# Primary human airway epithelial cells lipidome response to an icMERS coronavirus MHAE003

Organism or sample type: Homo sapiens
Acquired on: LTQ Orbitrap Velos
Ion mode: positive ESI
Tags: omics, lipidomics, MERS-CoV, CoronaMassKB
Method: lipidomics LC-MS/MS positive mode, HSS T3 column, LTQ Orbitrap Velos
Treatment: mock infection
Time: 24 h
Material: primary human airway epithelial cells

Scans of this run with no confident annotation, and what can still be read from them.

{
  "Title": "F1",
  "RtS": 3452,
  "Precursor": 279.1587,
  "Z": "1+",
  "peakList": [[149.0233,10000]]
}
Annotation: [M+H]+ of C16H22O4; a weak lead is Dibutyl phthalate, CCCCOC(=O)c1ccccc1C(=O)OCCCC or something close to it. Likely class: Benzene and substituted derivatives. (p = 0.52).
Structure candidates for C16H22O4 [M+H]+, most likely first: 0.52 Dibutyl phthalate, CCCCOC(=O)c1ccccc1C(=O)OCCCC; 0.07 Diisobutyl phthalate, CC(C)COC(=O)c1ccccc1C(=O)OCC(C)C; 0.05 MEHP, CCCCC(CC)COC(=O)c1ccccc1C(=O)O; 0.36 none of these
Peaks: 149.0233 = C8H5O3+ (loss of C8H18O)

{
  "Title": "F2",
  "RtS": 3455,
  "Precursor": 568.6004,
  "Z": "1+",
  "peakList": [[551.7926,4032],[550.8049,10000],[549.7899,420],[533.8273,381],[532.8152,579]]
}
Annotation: Composition C37H78NO2+; not identified further. A better scan would help confirm this.

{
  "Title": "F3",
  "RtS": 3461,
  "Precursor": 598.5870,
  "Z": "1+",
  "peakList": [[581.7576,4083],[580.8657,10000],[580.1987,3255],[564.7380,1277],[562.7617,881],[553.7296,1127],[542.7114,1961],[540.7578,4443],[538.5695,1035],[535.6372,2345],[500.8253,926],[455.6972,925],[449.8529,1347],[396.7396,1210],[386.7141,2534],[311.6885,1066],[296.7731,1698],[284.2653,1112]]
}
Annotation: Mass differences fit C2H4O2 to 538.5695.

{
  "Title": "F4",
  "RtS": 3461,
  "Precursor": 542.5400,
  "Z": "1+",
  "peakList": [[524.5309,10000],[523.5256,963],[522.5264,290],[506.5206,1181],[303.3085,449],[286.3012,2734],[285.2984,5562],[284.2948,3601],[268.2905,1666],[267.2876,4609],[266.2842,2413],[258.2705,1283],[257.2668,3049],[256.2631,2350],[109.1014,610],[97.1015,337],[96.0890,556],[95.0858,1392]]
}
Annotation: Mass differences fit H2O to 524.5309, 2 H2O to 506.5206. Small ions: 109.1014 C8H13+, 95.0858 C7H11+.

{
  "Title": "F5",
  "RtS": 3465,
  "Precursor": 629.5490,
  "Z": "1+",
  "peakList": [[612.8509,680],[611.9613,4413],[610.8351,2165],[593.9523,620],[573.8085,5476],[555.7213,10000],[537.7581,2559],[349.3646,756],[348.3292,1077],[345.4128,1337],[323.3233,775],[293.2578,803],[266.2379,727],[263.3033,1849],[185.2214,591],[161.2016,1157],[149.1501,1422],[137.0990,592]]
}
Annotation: Composition C41H73O4+; not identified further. A better scan would help confirm this.

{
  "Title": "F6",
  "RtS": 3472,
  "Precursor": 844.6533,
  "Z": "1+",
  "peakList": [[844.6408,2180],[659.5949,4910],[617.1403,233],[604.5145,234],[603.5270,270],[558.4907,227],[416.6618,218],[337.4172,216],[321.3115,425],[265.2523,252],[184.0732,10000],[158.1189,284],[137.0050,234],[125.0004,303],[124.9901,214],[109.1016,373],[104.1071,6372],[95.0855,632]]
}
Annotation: Small ions: 104.1071 C5H14NO+, 95.0855 C7H11+.

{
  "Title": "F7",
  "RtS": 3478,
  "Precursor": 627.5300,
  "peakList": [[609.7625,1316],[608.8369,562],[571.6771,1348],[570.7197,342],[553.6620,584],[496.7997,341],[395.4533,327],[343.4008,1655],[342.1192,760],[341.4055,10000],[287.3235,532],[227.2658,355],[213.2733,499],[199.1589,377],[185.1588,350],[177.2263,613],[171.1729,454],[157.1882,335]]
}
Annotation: Composition C41H71O4+; not identified further. A better scan would help confirm this. Much of the strong signal is not assigned to this ion.

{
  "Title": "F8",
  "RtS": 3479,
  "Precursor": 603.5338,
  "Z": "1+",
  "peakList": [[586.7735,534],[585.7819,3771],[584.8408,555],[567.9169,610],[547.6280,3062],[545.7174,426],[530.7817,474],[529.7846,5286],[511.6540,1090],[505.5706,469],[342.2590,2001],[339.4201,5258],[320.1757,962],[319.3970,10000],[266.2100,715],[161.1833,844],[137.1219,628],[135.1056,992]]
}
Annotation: Composition C39H71O4+; not identified further. A better scan would help confirm this.

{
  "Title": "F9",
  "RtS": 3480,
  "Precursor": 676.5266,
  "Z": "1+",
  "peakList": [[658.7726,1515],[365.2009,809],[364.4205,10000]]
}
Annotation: Best ion formula, uncertain: C37H75NO7P+. Much of the strong signal is not assigned to this ion.

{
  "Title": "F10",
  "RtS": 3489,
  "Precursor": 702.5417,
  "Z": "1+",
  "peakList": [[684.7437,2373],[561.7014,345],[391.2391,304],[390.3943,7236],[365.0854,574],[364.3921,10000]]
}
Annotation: Composition C39H77NO7P+; not identified further. Likely class: Glycerophospholipids. A better scan would help confirm this. (p = 0.97).
Peaks: 364.3921 = C25H50N+

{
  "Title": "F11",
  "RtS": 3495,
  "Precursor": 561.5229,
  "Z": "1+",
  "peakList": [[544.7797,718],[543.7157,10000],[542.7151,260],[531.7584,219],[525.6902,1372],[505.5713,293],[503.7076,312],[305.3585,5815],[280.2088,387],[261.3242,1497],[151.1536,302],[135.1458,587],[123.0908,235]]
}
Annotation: Best ion formula, uncertain: C37H69O3+. A better scan would help confirm this. Much of the strong signal is not assigned to this ion.

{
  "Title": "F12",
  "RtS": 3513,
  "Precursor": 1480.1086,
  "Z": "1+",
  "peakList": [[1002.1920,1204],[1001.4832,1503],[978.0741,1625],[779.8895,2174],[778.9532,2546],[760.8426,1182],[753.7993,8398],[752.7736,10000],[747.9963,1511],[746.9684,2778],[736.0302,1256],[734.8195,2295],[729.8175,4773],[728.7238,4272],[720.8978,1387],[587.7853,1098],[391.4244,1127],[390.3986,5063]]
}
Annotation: Best ion formula, uncertain: C84H157N2O14P2+. Another ion of the same compound would help confirm this. Much of the strong signal is not assigned to this ion.

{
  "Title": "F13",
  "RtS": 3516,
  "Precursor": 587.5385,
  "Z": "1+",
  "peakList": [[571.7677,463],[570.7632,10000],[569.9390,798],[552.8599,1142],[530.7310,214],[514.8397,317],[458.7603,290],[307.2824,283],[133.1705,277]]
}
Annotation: Best ion formula, uncertain: C39H71O3+. A better scan would help confirm this. Much of the strong signal is not assigned to this ion.

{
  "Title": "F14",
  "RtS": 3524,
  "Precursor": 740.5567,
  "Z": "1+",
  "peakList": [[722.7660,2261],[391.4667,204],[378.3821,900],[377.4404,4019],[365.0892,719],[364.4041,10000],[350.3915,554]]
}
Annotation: Tentatively the lipid PC 34:2 (C42H80NO8P, [M+H-H2O]+). A better scan would help confirm this. (p = 0.69)

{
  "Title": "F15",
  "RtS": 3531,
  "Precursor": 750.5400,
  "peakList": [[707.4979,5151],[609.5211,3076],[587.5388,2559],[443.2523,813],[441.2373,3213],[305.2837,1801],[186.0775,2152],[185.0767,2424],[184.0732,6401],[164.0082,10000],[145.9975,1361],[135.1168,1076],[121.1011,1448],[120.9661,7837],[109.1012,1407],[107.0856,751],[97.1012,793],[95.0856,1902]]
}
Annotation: Best ion formula, uncertain: C41H78NNaO7P+. Likely class: Glycerophospholipids. A better scan would help confirm this. (p = 0.85).
Peaks: 707.4979 = C39H73NaO7P+ (loss of C2H5N); 609.5211 = C39H70NaO3+ (loss of C2H8NO4P); 164.0082 = C2H8NNaO4P+; 145.9975 = C2H6NNaO3P+; 135.1168 = C10H15+; 121.1011 = C9H13+; 109.1012 = C8H13+; 107.0856 = C8H11+; 97.1012 = C7H13+; 95.0856 = C7H11+

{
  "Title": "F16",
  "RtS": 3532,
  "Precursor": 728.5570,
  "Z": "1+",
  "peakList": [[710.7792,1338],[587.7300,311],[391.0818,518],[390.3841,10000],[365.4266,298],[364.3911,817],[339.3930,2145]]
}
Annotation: Best ion formula, uncertain: C41H79NO7P+. A better scan would help confirm this. (p = 0.72).
Peaks: 364.3911 = C25H50N+

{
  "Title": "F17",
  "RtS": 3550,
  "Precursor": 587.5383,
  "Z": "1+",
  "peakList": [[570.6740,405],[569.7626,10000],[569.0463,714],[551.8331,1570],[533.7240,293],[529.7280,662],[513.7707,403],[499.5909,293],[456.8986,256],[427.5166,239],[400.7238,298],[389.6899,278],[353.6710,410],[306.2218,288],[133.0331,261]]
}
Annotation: Best ion formula, uncertain: C39H71O3+. A better scan would help confirm this. Much of the strong signal is not assigned to this ion.

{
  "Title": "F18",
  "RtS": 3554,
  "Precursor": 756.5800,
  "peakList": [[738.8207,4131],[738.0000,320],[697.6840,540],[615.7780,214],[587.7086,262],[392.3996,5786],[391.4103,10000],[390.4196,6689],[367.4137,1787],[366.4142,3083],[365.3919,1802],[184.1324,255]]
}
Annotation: Best ion formula, uncertain: C43H81NO7P+. The selected precursor is its M+2 isotope peak.

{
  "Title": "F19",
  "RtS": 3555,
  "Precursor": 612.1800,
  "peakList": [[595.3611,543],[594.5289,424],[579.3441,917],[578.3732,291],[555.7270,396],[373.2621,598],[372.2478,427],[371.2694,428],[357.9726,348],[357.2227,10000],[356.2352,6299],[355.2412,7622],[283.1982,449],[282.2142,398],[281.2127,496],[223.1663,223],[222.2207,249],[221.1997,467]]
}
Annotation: Likely siloxane background ion. A better scan would help confirm this. (p = 0.93)

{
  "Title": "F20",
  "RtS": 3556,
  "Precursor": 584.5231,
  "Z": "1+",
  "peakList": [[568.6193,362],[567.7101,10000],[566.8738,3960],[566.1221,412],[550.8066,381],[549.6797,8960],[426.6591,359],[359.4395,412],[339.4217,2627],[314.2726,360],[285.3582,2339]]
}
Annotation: Composition C35H70NO5+; not identified further. A better scan would help confirm this. Much of the strong signal is not assigned to this ion.

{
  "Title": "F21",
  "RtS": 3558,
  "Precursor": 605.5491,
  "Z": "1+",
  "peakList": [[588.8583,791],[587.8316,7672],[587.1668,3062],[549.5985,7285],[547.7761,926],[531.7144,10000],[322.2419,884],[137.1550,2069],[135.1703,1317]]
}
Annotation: Composition C39H73O4+; not identified further. A better scan would help confirm this.

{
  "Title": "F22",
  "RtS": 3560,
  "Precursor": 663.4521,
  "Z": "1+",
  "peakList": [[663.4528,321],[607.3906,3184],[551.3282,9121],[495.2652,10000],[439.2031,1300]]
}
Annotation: [M+H]+ of C42H63O4P, probably Tris(2,4-di-tert-butylphenyl)phosphate, CC(C)(C)c1ccc(OP(=O)(Oc2ccc(C(C)(C)C)cc2C(C)(C)C)Oc2ccc(C(C)(C)C)cc2C(C)(C)C)c(C(C)(C)C)c1. Likely class: Organic phosphoric acids and derivatives. (p = 0.80).
Structure candidates for C42H63O4P [M+H]+, most likely first: 0.80 Tris(2,4-di-tert-butylphenyl)phosphate, CC(C)(C)c1ccc(OP(=O)(Oc2ccc(C(C)(C)C)cc2C(C)(C)C)Oc2ccc(C(C)(C)C)cc2C(C)(C)C)c(C(C)(C)C)c1; 0.04 tris(3,5-ditert-butylphenyl) phosphate, CC(C)(C)c1cc(OP(=O)(Oc2cc(C(C)(C)C)cc(C(C)(C)C)c2)Oc2cc(C(C)(C)C)cc(C(C)(C)C)c2)cc(C(C)(C)C)c1; 0.16 none of these
Peaks: 663.4528 = C42H64O4P+ (precursor); 607.3906 = C38H56O4P+ (loss of C4H8); 551.3282 = C34H48O4P+ (loss of C8H16); 495.2652 = C30H40O4P+ (loss of C12H24); 439.2031 = C26H32O4P+

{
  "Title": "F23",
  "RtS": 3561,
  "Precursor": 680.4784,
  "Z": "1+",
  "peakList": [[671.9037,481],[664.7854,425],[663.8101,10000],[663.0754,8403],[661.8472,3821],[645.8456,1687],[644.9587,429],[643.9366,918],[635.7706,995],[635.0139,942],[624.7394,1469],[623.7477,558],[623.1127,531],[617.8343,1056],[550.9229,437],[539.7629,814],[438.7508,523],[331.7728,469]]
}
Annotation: Best ion formula, uncertain: C42H67NO4P+. Another ion of the same compound would help confirm this. Much of the strong signal is not assigned to this ion.

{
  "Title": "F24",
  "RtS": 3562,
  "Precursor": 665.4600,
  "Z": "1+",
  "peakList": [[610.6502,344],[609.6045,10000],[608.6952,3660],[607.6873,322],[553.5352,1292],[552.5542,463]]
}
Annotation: Best ion formula, uncertain: C42H64O4P+. The selected precursor is its M+2 isotope peak.

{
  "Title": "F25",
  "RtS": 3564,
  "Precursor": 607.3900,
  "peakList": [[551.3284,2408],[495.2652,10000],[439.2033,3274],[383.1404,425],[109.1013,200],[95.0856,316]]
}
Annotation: C38H56O4P+; most likely C38H55O4P as [M+H]+. No structure assigned. Likely class: Organic phosphoric acids and derivatives. (p = 0.88).
Structure candidates for C38H55O4P [M+H]+, most likely first: 0.16 CC(C)(C)c1ccc(OP(=O)(Oc2ccc(C(C)(C)C)cc2C(C)(C)C)Oc2ccc(C(C)(C)C)cc2C(C)(C)C)cc1 (in silico); 0.04 (2-tert-butylphenyl) bis(2,4-ditert-butylphenyl) phosphate, CC(C)(C)c1ccc(OP(=O)(Oc2ccccc2C(C)(C)C)Oc2ccc(C(C)(C)C)cc2C(C)(C)C)c(C(C)(C)C)c1; 0.80 none of these
Peaks: 551.3284 = C34H48O4P+ (loss of C4H8); 495.2652 = C30H40O4P+ (loss of C8H16); 439.2033 = C26H32O4P+ (loss of C12H24); 383.1404 = C22H24O4P+
